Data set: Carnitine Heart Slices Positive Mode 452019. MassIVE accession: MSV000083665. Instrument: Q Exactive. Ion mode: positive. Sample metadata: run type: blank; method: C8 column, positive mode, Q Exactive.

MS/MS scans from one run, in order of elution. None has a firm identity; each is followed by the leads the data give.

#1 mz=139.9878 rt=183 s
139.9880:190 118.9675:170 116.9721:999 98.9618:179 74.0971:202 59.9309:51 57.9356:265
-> Likely inorganic or metal-containing ion. (p = 0.80)

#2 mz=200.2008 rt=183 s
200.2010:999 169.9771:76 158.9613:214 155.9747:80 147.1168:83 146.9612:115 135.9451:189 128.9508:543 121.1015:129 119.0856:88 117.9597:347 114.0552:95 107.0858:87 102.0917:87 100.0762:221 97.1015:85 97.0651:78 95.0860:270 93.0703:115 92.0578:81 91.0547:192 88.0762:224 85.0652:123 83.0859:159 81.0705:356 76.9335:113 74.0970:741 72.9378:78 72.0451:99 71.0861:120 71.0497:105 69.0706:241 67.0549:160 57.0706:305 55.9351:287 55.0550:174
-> Ion formula probably C12H26NO+. (p = 0.84).
Peak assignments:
  55.0550: C4H7+
  57.0706: C4H9+
  67.0549: C5H7+
  69.0706: C5H9+
  71.0497: C4H7O+
  71.0861: C5H11+
  72.0451: C3H6NO+
  74.0970: C4H12N+
  81.0705: C6H9+
  83.0859: C6H11+
  85.0652: C5H9O+
  88.0762: C4H10NO+
  93.0703: C7H9+
  95.0860: C7H11+
  97.0651: C6H9O+
  97.1015: C7H13+
  100.0762: C5H10NO+
  102.0917: C5H12NO+
  107.0858: C8H11+
  200.2010: C12H26NO+ precursor
Ranked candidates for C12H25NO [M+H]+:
  Dodecanamide, CCCCCCCCCCCC(N)=O (10%)
  none of these (90%)

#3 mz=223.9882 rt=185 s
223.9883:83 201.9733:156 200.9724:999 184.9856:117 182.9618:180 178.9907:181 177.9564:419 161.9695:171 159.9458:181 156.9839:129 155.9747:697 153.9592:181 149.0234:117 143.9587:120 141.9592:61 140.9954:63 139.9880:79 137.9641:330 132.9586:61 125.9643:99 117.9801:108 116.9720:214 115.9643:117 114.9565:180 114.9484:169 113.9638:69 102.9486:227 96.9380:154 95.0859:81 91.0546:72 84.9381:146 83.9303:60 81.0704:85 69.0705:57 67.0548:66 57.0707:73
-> Likely inorganic or metal-containing ion. (p = 0.65)

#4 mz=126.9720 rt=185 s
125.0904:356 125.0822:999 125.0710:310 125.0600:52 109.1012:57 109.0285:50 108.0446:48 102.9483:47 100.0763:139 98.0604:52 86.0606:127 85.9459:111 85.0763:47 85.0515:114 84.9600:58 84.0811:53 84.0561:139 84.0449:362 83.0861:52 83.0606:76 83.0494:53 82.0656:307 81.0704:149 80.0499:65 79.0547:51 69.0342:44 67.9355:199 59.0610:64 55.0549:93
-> No confident formula. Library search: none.

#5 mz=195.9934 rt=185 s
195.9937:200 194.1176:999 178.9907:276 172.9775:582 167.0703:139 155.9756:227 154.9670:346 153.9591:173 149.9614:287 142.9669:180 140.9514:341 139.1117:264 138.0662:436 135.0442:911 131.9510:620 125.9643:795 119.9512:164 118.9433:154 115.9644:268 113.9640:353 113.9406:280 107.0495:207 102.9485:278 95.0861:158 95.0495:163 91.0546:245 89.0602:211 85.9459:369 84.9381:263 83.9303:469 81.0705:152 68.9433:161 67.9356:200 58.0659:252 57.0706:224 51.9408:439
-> Likely inorganic or metal-containing ion. (p = 0.80)

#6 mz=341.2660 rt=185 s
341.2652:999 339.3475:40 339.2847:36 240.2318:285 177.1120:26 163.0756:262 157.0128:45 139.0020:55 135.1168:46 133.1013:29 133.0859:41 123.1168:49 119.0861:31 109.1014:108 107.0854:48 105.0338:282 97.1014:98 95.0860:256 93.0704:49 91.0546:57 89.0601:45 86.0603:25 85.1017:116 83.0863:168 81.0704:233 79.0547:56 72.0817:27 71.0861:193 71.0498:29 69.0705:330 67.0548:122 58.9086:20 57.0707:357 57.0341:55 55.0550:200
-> Likely formula C18H38O4 ([M+Na]+, ion C18H38NaO4+). (p = 0.87).
Peak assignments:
  55.0550: C4H7+
  57.0341: C3H5O+
  57.0707: C4H9+
  67.0548: C5H7+
  69.0705: C5H9+
  71.0498: C4H7O+
  71.0861: C5H11+
  79.0547: C6H7+
  81.0704: C6H9+
  83.0863: C6H11+
  85.1017: C6H13+
  91.0546: C7H7+
  93.0704: C7H9+
  95.0860: C7H11+
  97.1014: C7H13+
  107.0854: C8H11+
  109.1014: C8H13+
  119.0861: C9H11+
  123.1168: C9H15+
  133.1013: C10H13+
  135.1168: C10H15+
  341.2652: C18H38NaO4+ precursor

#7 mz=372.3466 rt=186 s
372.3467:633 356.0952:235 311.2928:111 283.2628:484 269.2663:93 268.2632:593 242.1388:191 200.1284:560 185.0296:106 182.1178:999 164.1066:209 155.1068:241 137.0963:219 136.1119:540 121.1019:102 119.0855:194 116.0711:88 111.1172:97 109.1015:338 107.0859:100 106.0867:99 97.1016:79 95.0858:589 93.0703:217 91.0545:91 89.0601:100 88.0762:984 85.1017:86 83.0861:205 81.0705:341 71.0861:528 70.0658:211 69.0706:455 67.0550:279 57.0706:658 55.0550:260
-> Ion formula probably C22H46NO3+. (p = 0.71).
Peak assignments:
  55.0550: C4H7+
  57.0706: C4H9+
  67.0550: C5H7+
  69.0706: C5H9+
  70.0658: C4H8N+
  71.0861: C5H11+
  81.0705: C6H9+
  83.0861: C6H11+
  85.1017: C6H13+
  88.0762: C4H10NO+
  91.0545: C7H7+
  93.0703: C7H9+
  95.0858: C7H11+
  97.1016: C7H13+
  106.0867: C4H12NO2+
  107.0859: C8H11+
  109.1015: C8H13+
  111.1172: C8H15+
  116.0711: C5H10NO2+
  119.0855: C9H11+
  121.1019: C9H13+
  136.1119: C9H14N+
  137.0963: C9H13O+
  155.1068: C9H15O2+
  268.2632: C17H34NO+
  283.2628: C18H35O2+
  372.3467: C22H46NO3+ precursor

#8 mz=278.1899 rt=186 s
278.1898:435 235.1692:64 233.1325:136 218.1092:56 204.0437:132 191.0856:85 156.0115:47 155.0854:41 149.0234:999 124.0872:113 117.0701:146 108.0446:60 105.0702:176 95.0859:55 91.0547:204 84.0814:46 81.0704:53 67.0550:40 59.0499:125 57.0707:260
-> Ion formula C20H24N+; adduct and structure open.

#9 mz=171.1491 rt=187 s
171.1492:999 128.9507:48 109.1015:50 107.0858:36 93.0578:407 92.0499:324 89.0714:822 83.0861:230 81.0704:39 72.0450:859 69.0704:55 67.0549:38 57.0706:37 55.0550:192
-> Likely formula C9H18N2O ([M+H]+, ion C9H19N2O+). (p = 0.88).
Peak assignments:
  55.0550: C4H7+
  57.0706: C4H9+
  67.0549: C5H7+
  69.0704: C5H9+
  72.0450: C3H6NO+
  81.0704: C6H9+
  83.0861: C6H11+
  89.0714: C3H9N2O+
  92.0499: C6H6N+
  93.0578: C6H7N+•
  107.0858: C8H11+
  109.1015: C8H13+
  171.1492: C9H19N2O+ precursor
Ranked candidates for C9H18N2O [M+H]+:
  3-Cyclohexyl-1,1-dimethylurea, CN(C)C(=O)NC1CCCCC1 (35%)
  none of these (65%)

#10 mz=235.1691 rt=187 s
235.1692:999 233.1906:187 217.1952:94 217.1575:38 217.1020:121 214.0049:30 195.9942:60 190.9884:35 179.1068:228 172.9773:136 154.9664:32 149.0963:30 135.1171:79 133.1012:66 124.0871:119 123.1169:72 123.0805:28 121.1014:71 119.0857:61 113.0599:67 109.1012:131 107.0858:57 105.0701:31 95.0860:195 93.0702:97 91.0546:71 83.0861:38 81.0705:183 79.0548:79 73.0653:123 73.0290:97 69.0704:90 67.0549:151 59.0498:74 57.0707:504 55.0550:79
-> Likely formula C15H22O2 ([M+H]+, ion C15H23O2+). (p = 0.85).
Peak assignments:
  55.0550: C4H7+
  57.0707: C4H9+
  59.0498: C3H7O+
  67.0549: C5H7+
  69.0704: C5H9+
  73.0290: C3H5O2+
  73.0653: C4H9O+
  79.0548: C6H7+
  81.0705: C6H9+
  83.0861: C6H11+
  91.0546: C7H7+
  93.0702: C7H9+
  95.0860: C7H11+
  105.0701: C8H9+
  107.0858: C8H11+
  109.1012: C8H13+
  113.0599: C6H9O2+
  119.0857: C9H11+
  121.1014: C9H13+
  123.0805: C8H11O+
  123.1169: C9H15+
  133.1012: C10H13+
  135.1171: C10H15+
  149.0963: C10H13O+
  179.1068: C11H15O2+
  235.1692: C15H23O2+ precursor
Ranked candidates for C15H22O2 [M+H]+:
  3,5-Ditert-butyl-4-hydroxybenzaldehyde, CC(C)(C)c1cc(C=O)cc(C(C)(C)C)c1O (16%)
  3,5-Di-tert-butylsalicylaldehyde, CC(C)(C)c1cc(C=O)c(O)c(C(C)(C)C)c1 (4%)
  none of these (80%)

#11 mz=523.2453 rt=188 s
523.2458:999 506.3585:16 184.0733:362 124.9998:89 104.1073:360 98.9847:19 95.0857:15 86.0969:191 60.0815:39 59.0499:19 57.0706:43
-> By mass alone: 104.1073 C5H14NO+, 86.0969 C5H12N+, 60.0815 C3H10N+, 59.0499 C3H7O+, 57.0706 C4H9+. Commonly read as 104.1073 (choline), though other structures fit. No confident formula. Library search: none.

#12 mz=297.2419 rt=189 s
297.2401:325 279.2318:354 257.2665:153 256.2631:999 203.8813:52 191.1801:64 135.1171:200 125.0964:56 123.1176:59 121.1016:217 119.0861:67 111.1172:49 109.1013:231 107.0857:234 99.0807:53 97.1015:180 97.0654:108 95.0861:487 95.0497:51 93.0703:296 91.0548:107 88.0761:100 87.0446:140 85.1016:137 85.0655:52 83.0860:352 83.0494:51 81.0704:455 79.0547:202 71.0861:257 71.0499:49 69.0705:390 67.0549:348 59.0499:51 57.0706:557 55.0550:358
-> Ion formula C18H33O3+; adduct and structure open. (p = 1.00).
Peak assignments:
  55.0550: C4H7+
  57.0706: C4H9+
  59.0499: C3H7O+
  67.0549: C5H7+
  69.0705: C5H9+
  71.0499: C4H7O+
  71.0861: C5H11+
  79.0547: C6H7+
  81.0704: C6H9+
  83.0494: C5H7O+
  83.0860: C6H11+
  85.0655: C5H9O+
  85.1016: C6H13+
  87.0446: C4H7O2+
  91.0548: C7H7+
  93.0703: C7H9+
  95.0497: C6H7O+
  95.0861: C7H11+
  97.0654: C6H9O+
  97.1015: C7H13+
  99.0807: C6H11O+
  107.0857: C8H11+
  109.1013: C8H13+
  111.1172: C8H15+
  119.0861: C9H11+
  121.1016: C9H13+
  123.1176: C9H15+
  125.0964: C8H13O+
  135.1171: C10H15+
  191.1801: C14H23+
  279.2318: C18H31O2+
  297.2401: C18H33O3+ precursor

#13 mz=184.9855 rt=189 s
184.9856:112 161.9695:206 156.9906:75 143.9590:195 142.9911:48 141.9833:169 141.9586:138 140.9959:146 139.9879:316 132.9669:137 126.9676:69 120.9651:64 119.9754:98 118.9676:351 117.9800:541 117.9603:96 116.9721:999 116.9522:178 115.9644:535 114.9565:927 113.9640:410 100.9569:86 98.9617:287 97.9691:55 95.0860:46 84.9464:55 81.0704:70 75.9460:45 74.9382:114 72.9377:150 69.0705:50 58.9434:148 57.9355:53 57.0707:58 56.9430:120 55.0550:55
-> Likely inorganic or metal-containing ion. (p = 0.80)

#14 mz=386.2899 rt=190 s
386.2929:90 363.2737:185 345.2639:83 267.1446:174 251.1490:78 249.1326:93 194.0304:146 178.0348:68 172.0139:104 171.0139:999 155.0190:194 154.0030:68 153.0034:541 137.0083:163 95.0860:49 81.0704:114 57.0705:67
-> Ion formula probably C21H40NO5+. The call may need more than this one scan. Much of the strong signal is not assigned to this ion.

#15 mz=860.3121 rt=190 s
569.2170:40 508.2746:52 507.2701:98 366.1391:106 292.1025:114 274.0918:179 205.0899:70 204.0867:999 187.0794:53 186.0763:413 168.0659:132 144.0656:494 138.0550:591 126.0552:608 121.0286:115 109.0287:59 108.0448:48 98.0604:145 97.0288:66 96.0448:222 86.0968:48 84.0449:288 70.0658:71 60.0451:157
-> Tentatively CC(=O)NC1C(OCC2OC(O)C(NC(C)=O)C(OC3OC(COC4(C(=O)O)CC(O)C(NC(C)=O)C(C(O)C(O)CO)O4)C(O)C(O)C3O)C2O)OC(CO)C(O)C1O or a related isomer (C33H55N3O24, [M+H-H2O]+). Class: Organooxygen compounds. (p = 0.51).
Peak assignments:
  60.0451: C2H6NO+
  70.0658: C4H8N+
  84.0449: C4H6NO+
  86.0968: C5H12N+
  96.0448: C5H6NO+
  97.0288: C5H5O2+
  98.0604: C5H8NO+
  108.0448: C6H6NO+
  109.0287: C6H5O2+
  121.0286: C7H5O2+
  126.0552: C6H8NO2+
  138.0550: C7H8NO2+
  144.0656: C6H10NO3+
  168.0659: C8H10NO3+
  186.0763: C8H12NO4+
  204.0867: C8H14NO5+
  274.0918: C11H16NO7+
  292.1025: C11H18NO8+
  366.1391: C14H24NO10+
  507.2701: C26H39N2O8+
  508.2746: C23H42NO11+

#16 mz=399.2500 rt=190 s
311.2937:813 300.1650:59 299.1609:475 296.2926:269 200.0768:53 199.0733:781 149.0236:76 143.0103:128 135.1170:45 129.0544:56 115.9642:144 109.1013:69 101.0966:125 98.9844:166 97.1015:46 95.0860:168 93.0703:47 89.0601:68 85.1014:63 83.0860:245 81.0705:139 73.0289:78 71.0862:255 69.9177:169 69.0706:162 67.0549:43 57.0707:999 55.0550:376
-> Tentatively Tri(butoxyethyl)phosphate, CCCCOCCOP(=O)(OCCOCCCC)OCCOCCCC or a related isomer (C18H39O7P, [M+H]+). (p = 0.53).
Peak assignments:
  55.0550: C4H7+
  57.0707: C4H9+
  67.0549: C5H7+
  69.0706: C5H9+
  71.0862: C5H11+
  73.0289: C3H5O2+
  81.0705: C6H9+
  83.0860: C6H11+
  85.1014: C6H13+
  89.0601: C4H9O2+
  93.0703: C7H9+
  95.0860: C7H11+
  97.1015: C7H13+
  98.9844: H4O4P+
  101.0966: C6H13O+
  109.1013: C8H13+
  129.0544: C6H9O3+
  135.1170: C10H15+
  143.0103: C2H8O5P+
  199.0733: C6H16O5P+
Ranked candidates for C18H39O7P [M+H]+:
  Tri(butoxyethyl)phosphate, CCCCOCCOP(=O)(OCCOCCCC)OCCOCCCC (41%)
  none of these (59%)
